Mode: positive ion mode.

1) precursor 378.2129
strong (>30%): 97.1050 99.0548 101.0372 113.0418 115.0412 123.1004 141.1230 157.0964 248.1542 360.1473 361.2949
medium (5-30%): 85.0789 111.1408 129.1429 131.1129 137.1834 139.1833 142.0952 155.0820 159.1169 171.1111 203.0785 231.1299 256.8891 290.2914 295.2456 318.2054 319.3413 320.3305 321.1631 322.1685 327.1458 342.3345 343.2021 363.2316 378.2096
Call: Best ion formula, uncertain: C17H32NO8+. A better scan would help confirm this. Some main peaks are unassigned, so the spectrum may be mixed. Retention time: 4.1 min.

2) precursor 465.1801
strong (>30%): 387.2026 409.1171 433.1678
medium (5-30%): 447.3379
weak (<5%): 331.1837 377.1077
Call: Neutral losses: C4H8 to 409.1171. Candidate ion formulas, none certain: C21H29N4O6S+, score 0.27. Retention time: 4.0 min.

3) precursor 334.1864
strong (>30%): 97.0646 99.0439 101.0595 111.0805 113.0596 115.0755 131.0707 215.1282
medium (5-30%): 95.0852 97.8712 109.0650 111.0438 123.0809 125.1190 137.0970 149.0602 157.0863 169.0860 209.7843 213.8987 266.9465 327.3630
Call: C15H28NO7+; most likely C15H24O7 as [M+NH4]+. No structure assigned. A better scan would help confirm this. Retention time: 4.1 min.
Peaks: 215.1282 = C11H19O4+; 169.0860 = C9H13O3+; 157.0863 = C8H13O3+; 149.0602 = C9H9O2+; 137.0970 = C9H13O+; 131.0707 = C6H11O3+; 123.0809 = C8H11O+; 115.0755 = C6H11O2+; 113.0596 = C6H9O2+; 111.0805 = C7H11O+; 111.0438 = C6H7O2+; 109.0650 = C7H9O+; 101.0595 = C5H9O2+; 99.0439 = C5H7O2+; 97.0646 = C6H9O+; 95.0852 = C7H11+

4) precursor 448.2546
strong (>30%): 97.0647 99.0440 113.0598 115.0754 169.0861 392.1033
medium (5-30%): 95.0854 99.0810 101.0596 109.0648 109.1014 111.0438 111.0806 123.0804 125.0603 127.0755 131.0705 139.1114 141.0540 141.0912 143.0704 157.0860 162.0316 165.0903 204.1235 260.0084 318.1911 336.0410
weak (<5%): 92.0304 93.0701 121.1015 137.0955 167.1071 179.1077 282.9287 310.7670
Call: Small ions: 157.0860 C8H13O3+, 143.0704 C7H11O3+, 141.0912 C8H13O2+, 131.0705 C6H11O3+, 127.0755 C7H11O2+, 125.0603 C7H9O2+, 123.0804 C8H11O+, 115.0754 C6H11O2+, 113.0598 C6H9O2+, 111.0806 C7H11O+, 109.1014 C8H13+, 109.0648 C7H9O+, 101.0596 C5H9O2+, 99.0810 C6H11O+, 99.0440 C5H7O2+, 97.0647 C6H9O+, 95.0854 C7H11+. Retention time: 4.0 min.

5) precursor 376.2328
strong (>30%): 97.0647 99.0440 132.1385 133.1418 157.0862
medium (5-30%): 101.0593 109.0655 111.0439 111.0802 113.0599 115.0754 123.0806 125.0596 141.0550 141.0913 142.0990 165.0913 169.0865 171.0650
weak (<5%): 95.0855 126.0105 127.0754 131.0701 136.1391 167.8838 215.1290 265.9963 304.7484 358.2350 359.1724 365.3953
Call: Candidate ion formulas, none certain: C18H34NO7+, score 0.80. Assuming C18H34NO7+: assigned ions: 171.0650 C8H11O4+, 169.0865 C9H13O3+, 165.0913 C10H13O2+, 157.0862 C8H13O3+, 141.0913 C8H13O2+, 141.0550 C7H9O3+, 127.0754 C7H11O2+, 125.0596 C7H9O2+, 123.0806 C8H11O+, 115.0754 C6H11O2+, 113.0599 C6H9O2+, 111.0802 C7H11O+, 111.0439 C6H7O2+, 109.0655 C7H9O+, 101.0593 C5H9O2+, 99.0440 C5H7O2+, 97.0647 C6H9O+, 95.0855 C7H11+. Retention time: 4.0 min.

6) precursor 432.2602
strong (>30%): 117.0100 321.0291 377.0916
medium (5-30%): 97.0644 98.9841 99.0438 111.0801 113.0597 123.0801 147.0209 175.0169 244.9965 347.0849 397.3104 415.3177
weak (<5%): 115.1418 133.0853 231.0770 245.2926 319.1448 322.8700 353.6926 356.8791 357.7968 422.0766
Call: Best ion formula, uncertain: C21H38NO8+. A better scan would help confirm this. Some main peaks are unassigned, so the spectrum may be mixed. Retention time: 4.0 min.

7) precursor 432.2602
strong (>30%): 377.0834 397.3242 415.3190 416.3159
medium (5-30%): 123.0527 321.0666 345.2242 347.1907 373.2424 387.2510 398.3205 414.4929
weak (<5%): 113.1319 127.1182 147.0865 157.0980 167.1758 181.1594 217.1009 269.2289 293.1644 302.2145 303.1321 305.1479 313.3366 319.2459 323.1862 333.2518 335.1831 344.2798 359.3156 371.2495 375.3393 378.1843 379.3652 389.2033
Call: Best ion formula, uncertain: C21H38NO8+. A better scan would help confirm this. Some main peaks are unassigned, so the spectrum may be mixed. Retention time: 4.0 min.

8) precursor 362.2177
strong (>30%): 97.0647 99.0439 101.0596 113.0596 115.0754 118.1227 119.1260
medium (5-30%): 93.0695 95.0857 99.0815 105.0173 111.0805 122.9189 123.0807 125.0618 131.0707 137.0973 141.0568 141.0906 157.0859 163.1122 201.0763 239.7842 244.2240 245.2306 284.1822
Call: The ion is C17H32NO7+. A better scan would help confirm this. Retention time: 4.1 min.
Peaks: 201.0763 = C9H13O5+; 163.1122 = C11H15O+; 157.0859 = C8H13O3+; 141.0906 = C8H13O2+; 131.0707 = C6H11O3+; 123.0807 = C8H11O+; 115.0754 = C6H11O2+; 113.0596 = C6H9O2+; 111.0805 = C7H11O+; 101.0596 = C5H9O2+; 99.0815 = C6H11O+; 99.0439 = C5H7O2+; 97.0647 = C6H9O+; 95.0857 = C7H11+; 93.0695 = C7H9+

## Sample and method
Source: Homo sapiens
MS platform: LTQ Velos ETD
Method: LC-MS/MS lipidomics positive mode
Material: blood plasma
Clinical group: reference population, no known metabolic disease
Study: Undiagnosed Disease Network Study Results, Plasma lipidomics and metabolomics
